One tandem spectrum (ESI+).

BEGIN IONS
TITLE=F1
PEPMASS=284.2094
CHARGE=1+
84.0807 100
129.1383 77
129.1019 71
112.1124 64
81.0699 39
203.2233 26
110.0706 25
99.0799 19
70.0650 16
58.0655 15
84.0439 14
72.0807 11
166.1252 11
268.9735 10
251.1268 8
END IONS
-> Low-mass fragments fit 129.1383 C7H17N2+, 129.1019 C6H13N2O+, 112.1124 C7H14N+, 84.0807 C5H10N+, 81.0699 C6H9+, 72.0807 C4H10N+, 70.0650 C4H8N+, 58.0655 C3H8N+. Often a marker: 84.0807 (lysine or pipecolate immonium), 70.0650 (proline immonium); isomers are possible. Formula: undetermined. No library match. RT 4.4 min. Collision energy 32.

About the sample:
Organism: Homo sapiens
Acquired on: Thermo Q Exactive HF-X Orbitrap
Study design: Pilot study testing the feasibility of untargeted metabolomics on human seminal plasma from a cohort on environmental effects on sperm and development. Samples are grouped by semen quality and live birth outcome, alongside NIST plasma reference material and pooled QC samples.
This injection: clinical group: normal semen quality; material: seminal plasma; birth outcome: Not-live birth; seminal quality: NSQ
Study: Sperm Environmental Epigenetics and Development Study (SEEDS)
